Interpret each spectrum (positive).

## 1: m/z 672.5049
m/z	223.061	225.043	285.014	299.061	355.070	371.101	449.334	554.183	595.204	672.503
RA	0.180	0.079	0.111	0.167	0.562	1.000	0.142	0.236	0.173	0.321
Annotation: Ion formula C37H70NO9+; adduct and structure open. This scan alone may not settle the call. Observed at 177 s.

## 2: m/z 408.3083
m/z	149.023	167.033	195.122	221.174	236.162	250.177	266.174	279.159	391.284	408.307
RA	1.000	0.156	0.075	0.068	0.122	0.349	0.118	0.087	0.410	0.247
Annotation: C24H42NO4+; most likely C24H38O4 as [M+NH4]+. No structure assigned. Likely class: Benzene and substituted derivatives. Observed at 178 s.
Assigned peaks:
  m/z 408.307 C24H42NO4+ (precursor)
  m/z 391.284 C24H39O4+ (NH3 lost)
  m/z 279.159 C16H23O4+
  m/z 266.174 C15H24NO3+
  m/z 221.174 C11H25O4+
  m/z 167.033 C8H7O4+
  m/z 149.023 C8H5O3+
Possible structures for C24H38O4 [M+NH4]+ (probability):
  Bis(2-ethylhexyl) terephthalate, CCCCC(CC)COC(=O)c1ccc(C(=O)OCC(CC)CCCC)cc1: 0.30
  bis(2-ethylhexyl) benzene-1,3-dicarboxylate, CCCCC(CC)COC(=O)c1cccc(C(=O)OCC(CC)CCCC)c1: 0.09
  dioctyl benzene-1,4-dicarboxylate, CCCCCCCCOC(=O)c1ccc(C(=O)OCCCCCCCC)cc1: 0.06
  bis(6-methylheptyl) benzene-1,3-dicarboxylate, CC(C)CCCCCOC(=O)c1cccc(C(=O)OCCCCCC(C)C)c1: 0.04
  dioctyl benzene-1,3-dicarboxylate, CCCCCCCCOC(=O)c1cccc(C(=O)OCCCCCCCC)c1: 0.04
  none of these: 0.47

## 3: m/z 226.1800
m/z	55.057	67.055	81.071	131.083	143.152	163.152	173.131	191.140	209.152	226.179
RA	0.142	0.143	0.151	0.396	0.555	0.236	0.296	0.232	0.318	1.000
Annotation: Ion formula C13H24NO2+; adduct and structure open. Observed at 180 s.

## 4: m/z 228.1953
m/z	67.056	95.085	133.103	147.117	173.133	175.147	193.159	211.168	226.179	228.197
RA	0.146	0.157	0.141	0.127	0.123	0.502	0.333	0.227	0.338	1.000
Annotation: Precursor loses NH3 to 211.168, H2O + NH3 to 193.159. Candidate ion formulas, none certain: C13H26NO2+ (53% of fragment height). The first would be C13H25NO2 as [M+H]+. Assuming C13H26NO2+: fragments: 211.168 C13H23O2+, 193.159 C13H21O+, 175.147 C13H19+, 147.117 C11H15+, 95.085 C7H11+. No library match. Observed at 181 s.

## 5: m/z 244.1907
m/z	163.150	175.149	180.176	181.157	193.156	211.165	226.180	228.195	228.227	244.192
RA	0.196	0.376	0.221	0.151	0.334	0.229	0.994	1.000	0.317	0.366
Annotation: Ion formula C13H26NO3+; adduct and structure open. Observed at 182 s.

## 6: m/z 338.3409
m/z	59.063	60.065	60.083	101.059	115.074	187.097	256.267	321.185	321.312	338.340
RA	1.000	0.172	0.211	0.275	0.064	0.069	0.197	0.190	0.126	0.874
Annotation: No formula scored well. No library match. Observed at 186 s.

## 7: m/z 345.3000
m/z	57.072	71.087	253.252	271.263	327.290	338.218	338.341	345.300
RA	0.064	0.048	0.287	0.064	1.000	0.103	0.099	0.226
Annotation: A weak lead: MG 17:0, C20H40O4, [M+H]+. Observed at 186 s.
Assigned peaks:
  m/z 345.300 C20H41O4+ (precursor)
  m/z 327.290 C20H39O3+ (H2O lost)
  m/z 271.263 C17H35O2+ (C3H6O2 lost)
  m/z 253.252 C17H33O+ (C3H8O3 lost)

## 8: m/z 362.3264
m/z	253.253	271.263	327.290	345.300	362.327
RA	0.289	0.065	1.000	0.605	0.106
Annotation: Likely the lipid MG 17:0 (C20H40O4, [M+NH4]+). Observed at 187 s.
Assigned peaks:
  m/z 362.327 C20H44NO4+ (precursor)
  m/z 345.300 C20H41O4+ (NH3 lost)
  m/z 327.290 C20H39O3+ (H2O + NH3 lost)
  m/z 271.263 C17H35O2+ (C3H9NO2 lost)
  m/z 253.253 C17H33O+

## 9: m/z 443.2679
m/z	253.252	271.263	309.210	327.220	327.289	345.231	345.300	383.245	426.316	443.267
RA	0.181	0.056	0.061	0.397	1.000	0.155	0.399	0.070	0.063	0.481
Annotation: Candidate ion formulas, none certain: C20H45O6P2+ (90% of fragment height). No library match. Observed at 187 s.

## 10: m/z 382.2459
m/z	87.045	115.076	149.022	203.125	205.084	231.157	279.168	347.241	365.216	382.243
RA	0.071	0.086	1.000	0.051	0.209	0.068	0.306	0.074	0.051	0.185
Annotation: By mass alone: 115.076 C6H11O2+, 87.045 C4H7O2+. No formula scored well. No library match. Observed at 217 s.

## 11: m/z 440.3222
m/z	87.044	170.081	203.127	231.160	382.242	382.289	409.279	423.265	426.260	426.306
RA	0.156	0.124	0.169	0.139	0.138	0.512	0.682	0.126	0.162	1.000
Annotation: Precursor loses CH5N to 409.279. By mass alone: 170.081 C8H12NO3+, 87.044 C4H7O2+. No formula scored well. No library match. Observed at 218 s.

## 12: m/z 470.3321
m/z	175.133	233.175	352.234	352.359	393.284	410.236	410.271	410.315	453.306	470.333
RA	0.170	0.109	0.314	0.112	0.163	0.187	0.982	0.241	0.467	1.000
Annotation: Precursor loses NH3 to 453.306. No formula scored well. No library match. Observed at 223 s.

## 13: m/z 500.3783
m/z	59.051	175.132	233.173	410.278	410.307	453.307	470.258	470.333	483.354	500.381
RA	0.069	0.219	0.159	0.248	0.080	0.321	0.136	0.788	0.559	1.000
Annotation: No formula scored well. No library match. Observed at 224 s.

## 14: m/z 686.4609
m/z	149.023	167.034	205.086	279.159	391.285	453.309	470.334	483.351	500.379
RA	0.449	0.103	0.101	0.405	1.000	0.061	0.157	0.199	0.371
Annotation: Ion formula probably C40H64NO8+. This ion alone may not settle the call. Observed at 224 s.
Assigned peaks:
  m/z 483.351 C27H49NO6+•
  m/z 391.285 C24H39O4+
  m/z 279.159 C16H23O4+
  m/z 205.086 C12H13O3+
  m/z 167.034 C8H7O4+
  m/z 149.023 C8H5O3+

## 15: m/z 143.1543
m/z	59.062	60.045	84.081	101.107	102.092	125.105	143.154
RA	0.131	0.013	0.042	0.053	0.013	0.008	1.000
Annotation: C8H19N2+; most likely C8H18N2 as [M+H]+. No structure assigned. Observed at 226 s.

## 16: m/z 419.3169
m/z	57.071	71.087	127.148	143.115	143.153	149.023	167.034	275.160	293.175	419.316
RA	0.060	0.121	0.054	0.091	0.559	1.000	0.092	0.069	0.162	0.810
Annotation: C26H43O4+; most likely C26H42O4 as [M+H]+. No structure assigned. Likely class: Benzene and substituted derivatives. Observed at 227 s.
Assigned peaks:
  m/z 419.316 C26H43O4+ (precursor)
  m/z 293.175 C17H25O4+
  m/z 167.034 C8H7O4+
  m/z 149.023 C8H5O3+
  m/z 127.148 C9H19+
Possible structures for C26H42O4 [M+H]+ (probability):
  Diisononyl phthalate, CC(C)CCCCCCOC(=O)c1ccccc1C(=O)OCCCCCCC(C)C: 0.10
  CCCC(C)(C)CCCOC(=O)c1ccccc1C(=O)OCCCC(C)CC(C)C: 0.08
  bis(4,5,5-trimethylhexyl) benzene-1,2-dicarboxylate, CC(CCCOC(=O)c1ccccc1C(=O)OCCCC(C)C(C)(C)C)C(C)(C)C: 0.07
  CCCC(C)CC(C)COC(=O)c1ccccc1C(=O)OCCCC(C)CC(C)C: 0.07
  bis(4,5-dimethylheptyl) benzene-1,2-dicarboxylate, CCC(C)C(C)CCCOC(=O)c1ccccc1C(=O)OCCCC(C)C(C)CC: 0.05
  none of these: 0.63

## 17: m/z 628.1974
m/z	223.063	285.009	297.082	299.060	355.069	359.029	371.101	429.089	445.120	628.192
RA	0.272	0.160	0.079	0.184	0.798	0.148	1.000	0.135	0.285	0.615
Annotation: Likely siloxane background ion. Observed at 232 s.

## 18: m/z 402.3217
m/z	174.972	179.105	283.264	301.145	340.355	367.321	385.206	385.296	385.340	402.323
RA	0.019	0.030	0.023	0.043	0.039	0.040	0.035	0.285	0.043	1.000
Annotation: Precursor loses NH3 to 385.296. Candidate ion formulas, none certain: C22H44NO5+ (40% of fragment height). Assuming C22H44NO5+: fragments: 385.296 C22H41O5+, 283.264 C18H35O2+, 179.105 C11H15O2+. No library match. Observed at 234 s.

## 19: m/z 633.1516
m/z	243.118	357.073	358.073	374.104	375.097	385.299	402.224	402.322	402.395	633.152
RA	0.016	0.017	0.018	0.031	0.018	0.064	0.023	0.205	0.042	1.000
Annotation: Likely siloxane background ion. This scan alone may not settle the call. Observed at 235 s.

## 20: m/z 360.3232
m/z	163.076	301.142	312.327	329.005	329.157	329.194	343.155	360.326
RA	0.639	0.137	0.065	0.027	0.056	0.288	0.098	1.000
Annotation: Ion formula probably C22H43NNaO+. This scan alone may not settle the call. Observed at 240 s.

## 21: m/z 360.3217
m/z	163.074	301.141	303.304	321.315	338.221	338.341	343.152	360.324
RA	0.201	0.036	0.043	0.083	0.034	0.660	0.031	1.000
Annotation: Ion formula probably C22H43NNaO+. Observed at 265 s.

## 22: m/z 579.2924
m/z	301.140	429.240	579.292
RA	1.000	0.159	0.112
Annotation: Ion formula probably C32H44NaO8+. Observed at 273 s.
Assigned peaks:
  m/z 579.292 C32H44NaO8+ (precursor)
  m/z 301.140 C16H22NaO4+

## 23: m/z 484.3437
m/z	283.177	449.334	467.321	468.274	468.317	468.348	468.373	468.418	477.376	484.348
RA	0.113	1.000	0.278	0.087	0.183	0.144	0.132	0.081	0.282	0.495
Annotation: Candidate ion formulas, none certain: C27H50NO4S+ (38% of fragment height). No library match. Observed at 275 s.

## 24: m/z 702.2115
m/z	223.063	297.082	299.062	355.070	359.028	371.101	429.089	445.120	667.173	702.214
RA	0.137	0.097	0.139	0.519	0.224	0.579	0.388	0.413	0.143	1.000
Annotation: Likely siloxane background ion. Observed at 283 s.

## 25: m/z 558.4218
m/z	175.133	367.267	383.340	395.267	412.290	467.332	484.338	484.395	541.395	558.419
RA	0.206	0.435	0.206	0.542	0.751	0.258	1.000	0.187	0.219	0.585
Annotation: Ion formula probably C27H60NO10+. This spectrum alone may not be enough to confirm it. Observed at 285 s.

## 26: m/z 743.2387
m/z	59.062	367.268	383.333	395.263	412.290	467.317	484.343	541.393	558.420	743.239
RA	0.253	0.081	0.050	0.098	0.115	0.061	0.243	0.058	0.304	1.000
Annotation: Likely siloxane background ion. This scan alone may not settle the call. Observed at 286 s.

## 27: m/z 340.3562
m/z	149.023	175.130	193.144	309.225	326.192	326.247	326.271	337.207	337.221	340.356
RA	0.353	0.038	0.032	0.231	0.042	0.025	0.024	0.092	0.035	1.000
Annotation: Ion formula probably C22H46NO+. This spectrum alone may not be enough to confirm it. Observed at 287 s.

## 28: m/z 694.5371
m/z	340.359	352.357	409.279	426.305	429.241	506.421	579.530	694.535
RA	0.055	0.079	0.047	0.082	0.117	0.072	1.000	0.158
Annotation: Ion formula C37H77NO8P+; adduct and structure open. Observed at 288 s.

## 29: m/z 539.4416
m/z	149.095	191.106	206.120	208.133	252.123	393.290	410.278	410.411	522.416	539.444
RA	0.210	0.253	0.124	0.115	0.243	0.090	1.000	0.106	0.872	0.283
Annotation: Ion formula probably C31H59N2O5+. Observed at 293 s.
Assigned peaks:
  m/z 539.444 C31H59N2O5+ (precursor)
  m/z 522.416 C31H56NO5+ (NH3 lost)
  m/z 252.123 C13H18NO4+
  m/z 208.133 C12H18NO2+
  m/z 191.106 C12H15O2+
  m/z 149.095 C10H13O+

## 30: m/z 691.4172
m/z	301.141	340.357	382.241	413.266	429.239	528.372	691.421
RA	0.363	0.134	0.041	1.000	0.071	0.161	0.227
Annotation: C40H60NaO8+; most likely C40H60O8 as [M+Na]+. No structure assigned. Observed at 299 s.
Assigned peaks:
  m/z 691.421 C40H60NaO8+ (precursor)
  m/z 429.239 C27H34NaO3+

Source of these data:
Organism or sample type: Mus musculus
Material: lipid standards
Method: QTOF positive mode
Run type: standard
Data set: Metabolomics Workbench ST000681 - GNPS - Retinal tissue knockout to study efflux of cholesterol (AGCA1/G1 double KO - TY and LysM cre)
